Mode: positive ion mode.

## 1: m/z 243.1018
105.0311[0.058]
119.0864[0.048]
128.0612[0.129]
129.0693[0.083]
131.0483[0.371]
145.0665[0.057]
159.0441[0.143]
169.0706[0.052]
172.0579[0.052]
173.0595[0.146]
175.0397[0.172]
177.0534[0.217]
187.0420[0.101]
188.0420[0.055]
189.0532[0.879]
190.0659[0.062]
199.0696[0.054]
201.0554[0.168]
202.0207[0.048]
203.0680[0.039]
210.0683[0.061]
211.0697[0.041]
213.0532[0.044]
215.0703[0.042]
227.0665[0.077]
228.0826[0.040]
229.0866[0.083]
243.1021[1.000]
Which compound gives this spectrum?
Ion formula C15H15O3+; adduct and structure open. This scan alone may not settle the call. RT = 393 s

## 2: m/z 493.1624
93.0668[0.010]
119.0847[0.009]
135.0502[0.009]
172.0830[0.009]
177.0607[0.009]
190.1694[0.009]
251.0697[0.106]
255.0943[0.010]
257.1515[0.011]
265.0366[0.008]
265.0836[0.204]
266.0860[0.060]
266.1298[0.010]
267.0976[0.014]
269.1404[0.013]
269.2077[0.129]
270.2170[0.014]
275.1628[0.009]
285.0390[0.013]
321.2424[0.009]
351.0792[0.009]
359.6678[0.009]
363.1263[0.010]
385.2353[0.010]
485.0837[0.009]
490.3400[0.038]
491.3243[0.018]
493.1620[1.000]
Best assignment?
Likely formula C29H26O6 ([M+Na]+, ion C29H26NaO6+). This scan alone may not settle the call. RT = 402 s.
Assigned peaks: m/z 493.1620 C29H26NaO6+ precursor | m/z 285.0390 C15H9O6+ | m/z 265.0836 C15H14NaO3+ | m/z 251.0697 C16H11O3+ | m/z 119.0847 C9H11+

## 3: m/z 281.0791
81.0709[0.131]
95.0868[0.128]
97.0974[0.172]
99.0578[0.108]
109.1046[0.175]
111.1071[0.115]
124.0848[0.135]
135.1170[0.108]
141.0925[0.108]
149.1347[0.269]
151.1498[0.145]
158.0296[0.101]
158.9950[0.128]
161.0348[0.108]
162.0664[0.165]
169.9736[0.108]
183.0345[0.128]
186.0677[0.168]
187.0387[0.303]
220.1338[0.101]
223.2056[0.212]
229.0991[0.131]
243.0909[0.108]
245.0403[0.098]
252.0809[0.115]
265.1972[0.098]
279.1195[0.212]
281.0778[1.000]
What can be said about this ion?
Tentative composition C15H14NaO4+. This scan alone may not settle the call. Some main peaks are unassigned, so the spectrum may be mixed. RT = 420 s

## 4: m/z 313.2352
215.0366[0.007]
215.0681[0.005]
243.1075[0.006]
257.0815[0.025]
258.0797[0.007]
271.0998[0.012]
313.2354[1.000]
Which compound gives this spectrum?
Ion formula C16H34NaO4+; adduct and structure open. Another ion of the same compound would help confirm this. RT = 401 s

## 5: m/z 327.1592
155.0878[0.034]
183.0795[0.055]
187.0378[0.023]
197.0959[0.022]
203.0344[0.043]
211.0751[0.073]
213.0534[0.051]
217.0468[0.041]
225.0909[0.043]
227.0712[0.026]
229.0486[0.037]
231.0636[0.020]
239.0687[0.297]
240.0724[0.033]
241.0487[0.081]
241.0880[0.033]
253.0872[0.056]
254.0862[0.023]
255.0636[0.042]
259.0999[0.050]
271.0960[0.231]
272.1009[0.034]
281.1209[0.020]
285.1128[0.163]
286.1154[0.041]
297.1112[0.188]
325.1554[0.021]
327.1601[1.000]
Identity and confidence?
Likely formula C20H22O4 ([M+H]+, ion C20H23O4+). RT = 403 s.
Structure candidates for C20H22O4 [M+H]+, most likely first: Dentatin, C=CC(C)(C)c1c2c(c(OC)c3ccc(=O)oc13)C=CC(C)(C)O2, p=29% | C=CC(C)(C)c1c(OC)c2c(c3ccc(=O)oc13)OC(C)(C)C=C2, p=17% | other, p=54%
Assigned peaks: m/z 297.1112 C18H17O4+ (C2H6 lost) | m/z 285.1128 C17H17O4+ (C3H6 lost) | m/z 271.0960 C16H15O4+ (C4H8 lost) | m/z 241.0487 C14H9O4+ (C6H14 lost) | m/z 229.0486 C13H9O4+ (C7H14 lost) | m/z 225.0909 C15H13O2+ | m/z 211.0751 C14H11O2+ | m/z 203.0344 C11H7O4+ | m/z 197.0959 C14H13O+ | m/z 183.0795 C13H11O+

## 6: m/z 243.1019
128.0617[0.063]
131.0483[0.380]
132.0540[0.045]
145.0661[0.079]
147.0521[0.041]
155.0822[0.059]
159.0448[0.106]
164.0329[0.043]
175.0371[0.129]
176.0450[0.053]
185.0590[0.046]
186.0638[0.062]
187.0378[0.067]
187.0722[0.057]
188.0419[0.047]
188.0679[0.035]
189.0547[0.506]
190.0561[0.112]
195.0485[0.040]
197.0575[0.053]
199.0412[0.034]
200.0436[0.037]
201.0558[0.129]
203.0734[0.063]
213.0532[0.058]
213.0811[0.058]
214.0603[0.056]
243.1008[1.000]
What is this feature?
Likely formula C15H16O4 ([M+H-H2O]+, ion C15H15O3+). Likely class: Coumarins and derivatives. This scan alone may not settle the call. RT = 404 s.
Structure candidates for C15H16O4 [M+H-H2O]+, most likely first: Auraptenol, C=C(C)C(O)Cc1c(OC)ccc2ccc(=O)oc12, p=13% | Micromarin F, COc1ccc2ccc(=O)oc2c1CC=C(C)CO, p=3% | other, p=84%
Assigned peaks: m/z 243.1008 C15H15O3+ precursor | m/z 189.0547 C11H9O3+ (C4H6 lost) | m/z 187.0378 C11H7O3+ (C4H8 lost) | m/z 185.0590 C12H9O2+ (C3H6O lost) | m/z 159.0448 C10H7O2+ (C5H8O lost) | m/z 131.0483 C9H7O+ | m/z 128.0617 C10H8+•

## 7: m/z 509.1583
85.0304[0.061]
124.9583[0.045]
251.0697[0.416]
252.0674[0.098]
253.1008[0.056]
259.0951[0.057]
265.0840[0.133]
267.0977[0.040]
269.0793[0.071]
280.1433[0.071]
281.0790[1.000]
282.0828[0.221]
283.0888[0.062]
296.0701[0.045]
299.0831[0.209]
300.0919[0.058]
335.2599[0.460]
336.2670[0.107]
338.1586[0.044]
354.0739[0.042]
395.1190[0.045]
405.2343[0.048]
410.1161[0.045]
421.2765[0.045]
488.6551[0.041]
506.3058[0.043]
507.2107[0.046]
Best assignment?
Tentative composition C29H26NaO7+. This scan alone may not settle the call. RT = 390 s.
Assigned peaks: m/z 281.0790 C15H14NaO4+ | m/z 265.0840 C15H14NaO3+ | m/z 253.1008 C20H13+ | m/z 251.0697 C16H11O3+

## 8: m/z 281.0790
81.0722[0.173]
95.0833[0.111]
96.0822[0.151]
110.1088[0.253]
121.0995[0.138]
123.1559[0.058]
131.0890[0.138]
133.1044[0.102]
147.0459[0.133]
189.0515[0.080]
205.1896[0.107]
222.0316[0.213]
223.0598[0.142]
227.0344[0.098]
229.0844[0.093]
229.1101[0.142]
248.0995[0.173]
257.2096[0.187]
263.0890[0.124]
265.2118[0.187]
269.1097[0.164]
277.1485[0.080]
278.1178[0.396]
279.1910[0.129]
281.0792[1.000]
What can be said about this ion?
Tentative composition C15H14NaO4+. This scan alone may not settle the call. Some main peaks are unassigned, so the spectrum may be mixed. RT = 419 s

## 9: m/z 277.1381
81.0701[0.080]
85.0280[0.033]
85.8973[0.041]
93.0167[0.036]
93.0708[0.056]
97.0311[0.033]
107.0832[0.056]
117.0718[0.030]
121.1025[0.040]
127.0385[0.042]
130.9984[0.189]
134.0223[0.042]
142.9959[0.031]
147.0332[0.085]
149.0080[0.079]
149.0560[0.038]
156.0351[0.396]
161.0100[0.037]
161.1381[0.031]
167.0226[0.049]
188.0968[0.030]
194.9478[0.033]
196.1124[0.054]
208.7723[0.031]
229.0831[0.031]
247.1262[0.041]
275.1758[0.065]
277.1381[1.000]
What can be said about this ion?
Neutral losses: CH2O to 247.1262. By mass alone: 127.0385 C6H7O3+, 85.0280 C4H5O2+, 81.0701 C6H9+. RT = 410 s

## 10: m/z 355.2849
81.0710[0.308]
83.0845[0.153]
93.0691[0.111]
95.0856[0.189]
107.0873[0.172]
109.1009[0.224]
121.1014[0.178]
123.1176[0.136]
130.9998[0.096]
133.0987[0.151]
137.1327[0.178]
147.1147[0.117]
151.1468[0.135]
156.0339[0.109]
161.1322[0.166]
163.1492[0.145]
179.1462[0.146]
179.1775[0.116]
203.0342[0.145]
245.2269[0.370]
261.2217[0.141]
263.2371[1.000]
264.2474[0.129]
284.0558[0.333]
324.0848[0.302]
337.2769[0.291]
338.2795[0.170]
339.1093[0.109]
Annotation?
Probably MG 18:2, C21H38O4, as [M+H]+. RT = 396 s

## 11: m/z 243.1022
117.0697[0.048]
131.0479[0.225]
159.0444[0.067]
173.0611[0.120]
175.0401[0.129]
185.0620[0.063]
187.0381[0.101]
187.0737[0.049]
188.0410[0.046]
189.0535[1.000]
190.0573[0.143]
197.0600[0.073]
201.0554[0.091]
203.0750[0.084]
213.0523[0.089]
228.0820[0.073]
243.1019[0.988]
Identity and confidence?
Ion formula C15H15O3+; adduct and structure open. This scan alone may not settle the call. RT = 390 s.
Structure candidates, most likely first: Meranzin, COc1ccc2ccc(=O)oc2c1CC(O)C(C)(C)O as [M+H-2H2O]+, p=13% | Auraptenol, C=C(C)C(O)Cc1c(OC)ccc2ccc(=O)oc12 as [M+H-H2O]+, p=8% | other, p=79%
Assigned peaks: m/z 243.1019 C15H15O3+ precursor | m/z 201.0554 C12H9O3+ (C3H6 lost) | m/z 197.0600 C13H9O2+ (C2H6O lost) | m/z 189.0535 C11H9O3+ (C4H6 lost) | m/z 187.0381 C11H7O3+ (C4H8 lost) | m/z 159.0444 C10H7O2+ (C5H8O lost) | m/z 117.0697 C9H9+

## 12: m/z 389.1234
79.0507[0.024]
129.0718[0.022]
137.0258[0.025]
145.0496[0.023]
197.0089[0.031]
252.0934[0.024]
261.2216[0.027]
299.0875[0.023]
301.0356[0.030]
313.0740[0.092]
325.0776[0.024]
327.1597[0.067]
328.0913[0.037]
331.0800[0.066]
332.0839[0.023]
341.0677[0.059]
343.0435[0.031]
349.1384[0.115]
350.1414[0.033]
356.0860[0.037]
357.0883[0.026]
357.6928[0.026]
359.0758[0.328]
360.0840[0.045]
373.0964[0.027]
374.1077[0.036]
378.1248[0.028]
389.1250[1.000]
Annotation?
Likely formula C20H20O8 ([M+H]+, ion C20H21O8+). RT = 391 s

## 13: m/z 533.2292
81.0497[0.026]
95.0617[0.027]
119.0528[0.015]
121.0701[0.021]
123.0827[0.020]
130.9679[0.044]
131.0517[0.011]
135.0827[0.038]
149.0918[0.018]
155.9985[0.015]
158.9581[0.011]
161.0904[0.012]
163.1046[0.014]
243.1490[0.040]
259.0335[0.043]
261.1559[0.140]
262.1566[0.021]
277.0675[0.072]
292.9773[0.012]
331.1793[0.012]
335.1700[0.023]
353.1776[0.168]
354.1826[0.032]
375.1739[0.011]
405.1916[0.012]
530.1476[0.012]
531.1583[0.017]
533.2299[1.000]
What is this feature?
By mass alone: 149.0918 C5H13N2O3+. RT = 415 s

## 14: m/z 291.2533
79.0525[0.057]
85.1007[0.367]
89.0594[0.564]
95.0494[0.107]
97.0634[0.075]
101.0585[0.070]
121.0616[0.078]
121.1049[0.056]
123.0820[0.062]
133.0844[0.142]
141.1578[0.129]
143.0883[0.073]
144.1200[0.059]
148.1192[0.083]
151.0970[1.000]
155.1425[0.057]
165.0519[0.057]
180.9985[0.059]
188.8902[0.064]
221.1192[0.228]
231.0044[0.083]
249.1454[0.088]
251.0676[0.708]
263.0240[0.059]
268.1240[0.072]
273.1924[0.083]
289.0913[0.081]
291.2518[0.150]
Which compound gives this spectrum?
Likely formula C16H34O4 ([M+H]+, ion C16H35O4+). Likely class: Organooxygen compounds. RT = 404 s.
Structure candidates for C16H34O4 [M+H]+, most likely first: 2-[2-(2-decoxyethoxy)ethoxy]ethanol, CCCCCCCCCCOCCOCCOCCO, p=38% | other, p=62%
Assigned peaks: m/z 291.2518 C16H35O4+ precursor | m/z 155.1425 C10H19O+ | m/z 151.0970 C6H15O4+ | m/z 95.0494 C6H7O+ | m/z 85.1007 C6H13+

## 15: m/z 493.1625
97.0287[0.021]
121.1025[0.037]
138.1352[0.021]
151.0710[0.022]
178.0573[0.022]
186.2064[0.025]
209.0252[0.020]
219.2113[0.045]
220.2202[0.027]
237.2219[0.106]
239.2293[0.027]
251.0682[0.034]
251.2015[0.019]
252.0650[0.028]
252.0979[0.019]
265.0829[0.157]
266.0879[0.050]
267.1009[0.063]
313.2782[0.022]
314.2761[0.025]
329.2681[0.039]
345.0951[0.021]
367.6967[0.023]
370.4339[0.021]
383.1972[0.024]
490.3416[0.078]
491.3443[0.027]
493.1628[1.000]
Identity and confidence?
Tentative composition C29H26NaO6+. This scan alone may not settle the call. RT = 420 s

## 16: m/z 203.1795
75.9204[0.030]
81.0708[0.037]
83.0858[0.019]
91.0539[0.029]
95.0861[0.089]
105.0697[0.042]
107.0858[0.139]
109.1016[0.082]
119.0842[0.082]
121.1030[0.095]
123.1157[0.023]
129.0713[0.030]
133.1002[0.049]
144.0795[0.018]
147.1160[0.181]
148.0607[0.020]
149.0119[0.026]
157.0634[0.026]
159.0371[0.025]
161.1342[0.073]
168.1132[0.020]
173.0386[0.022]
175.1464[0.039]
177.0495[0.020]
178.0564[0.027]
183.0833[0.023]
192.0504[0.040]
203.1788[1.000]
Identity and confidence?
Likely formula C15H24O ([M+H-H2O]+, ion C15H23+). This scan alone may not settle the call. RT = 403 s.
Structure candidates for C15H24O [M+H-H2O]+, most likely first: CC1CCCC2(C)CC=C(C(C)(C)O)C=C12, p=7% | Cyperol, C=C(C)C1CCC2(C)CCC(O)C(C)=C2C1, p=3% | other, p=90%
Assigned peaks: m/z 203.1788 C15H23+ precursor | m/z 147.1160 C11H15+ (C4H8 lost) | m/z 133.1002 C10H13+ (C5H10 lost) | m/z 109.1016 C8H13+ (C7H10 lost) | m/z 107.0858 C8H11+ (C7H12 lost) | m/z 105.0697 C8H9+ (C7H14 lost) | m/z 95.0861 C7H11+ | m/z 91.0539 C7H7+ | m/z 83.0858 C6H11+ | m/z 81.0708 C6H9+

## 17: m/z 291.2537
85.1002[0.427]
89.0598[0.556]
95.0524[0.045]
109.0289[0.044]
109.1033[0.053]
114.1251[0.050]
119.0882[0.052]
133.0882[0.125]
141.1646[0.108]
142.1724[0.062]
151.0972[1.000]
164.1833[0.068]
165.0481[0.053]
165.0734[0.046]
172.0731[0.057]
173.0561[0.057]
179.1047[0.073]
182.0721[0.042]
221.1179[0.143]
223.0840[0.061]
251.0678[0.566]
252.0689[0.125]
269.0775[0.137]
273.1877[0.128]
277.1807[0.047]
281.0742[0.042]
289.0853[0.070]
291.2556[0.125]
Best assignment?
Likely formula C16H34O4 ([M+H]+, ion C16H35O4+). This scan alone may not settle the call. RT = 405 s.
Structure candidates for C16H34O4 [M+H]+, most likely first: 2-[2-(2-decoxyethoxy)ethoxy]ethanol, CCCCCCCCCCOCCOCCOCCO, p=27% | 2-[2-[2-(2-methylnonoxy)ethoxy]ethoxy]ethanol, CCCCCCCC(C)COCCOCCOCCO, p=3% | 2-[2-[2-(3-methylnonoxy)ethoxy]ethoxy]ethanol, CCCCCCC(C)CCOCCOCCOCCO, p=3% | other, p=67%
Assigned peaks: m/z 291.2556 C16H35O4+ precursor | m/z 151.0972 C6H15O4+ | m/z 141.1646 C10H21+ | m/z 85.1002 C6H13+

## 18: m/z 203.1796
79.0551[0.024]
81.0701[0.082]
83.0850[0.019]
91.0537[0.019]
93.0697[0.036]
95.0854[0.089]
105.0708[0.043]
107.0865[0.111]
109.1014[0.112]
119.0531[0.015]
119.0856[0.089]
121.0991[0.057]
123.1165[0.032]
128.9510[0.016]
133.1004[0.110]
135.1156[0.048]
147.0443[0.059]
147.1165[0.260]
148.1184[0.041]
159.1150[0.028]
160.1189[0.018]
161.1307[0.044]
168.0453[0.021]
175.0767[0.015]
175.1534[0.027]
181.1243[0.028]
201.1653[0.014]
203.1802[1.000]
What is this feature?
Likely formula C15H24O ([M+H-H2O]+, ion C15H23+). This scan alone may not settle the call. RT = 399 s.
Assigned peaks: m/z 203.1802 C15H23+ precursor | m/z 147.1165 C11H15+ (C4H8 lost) | m/z 133.1004 C10H13+ (C5H10 lost) | m/z 123.1165 C9H15+ (C6H8 lost) | m/z 119.0856 C9H11+ (C6H12 lost) | m/z 109.1014 C8H13+ (C7H10 lost) | m/z 95.0854 C7H11+ | m/z 93.0697 C7H9+ | m/z 91.0537 C7H7+ | m/z 83.0850 C6H11+ | m/z 81.0701 C6H9+ | m/z 79.0551 C6H7+

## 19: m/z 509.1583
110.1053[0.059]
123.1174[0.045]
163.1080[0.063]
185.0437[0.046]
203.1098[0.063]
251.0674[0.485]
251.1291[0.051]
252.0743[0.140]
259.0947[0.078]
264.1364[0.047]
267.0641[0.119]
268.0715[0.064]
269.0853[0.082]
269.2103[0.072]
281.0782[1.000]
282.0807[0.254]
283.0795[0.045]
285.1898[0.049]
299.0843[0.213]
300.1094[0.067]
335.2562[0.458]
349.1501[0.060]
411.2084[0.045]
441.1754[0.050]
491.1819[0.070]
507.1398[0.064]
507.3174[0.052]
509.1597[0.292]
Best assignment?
Tentative composition C29H26NaO7+. This scan alone may not settle the call. RT = 389 s.
Assigned peaks: m/z 509.1597 C29H26NaO7+ precursor | m/z 283.0795 C11H16NaO7+ | m/z 281.0782 C15H14NaO4+ | m/z 267.0641 C16H11O4+ | m/z 259.0947 C13H16NaO4+ | m/z 251.0674 C14H12NaO3+ | m/z 185.0437 C8H9O5+ | m/z 123.1174 C9H15+

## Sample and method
Organism: Citrus sinensis
Instrument: maXis 4G
Preparation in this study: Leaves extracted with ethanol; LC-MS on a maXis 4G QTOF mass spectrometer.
Run details: method: maXis 4G LC-MS; extract: ethanol; material: leaf
Title: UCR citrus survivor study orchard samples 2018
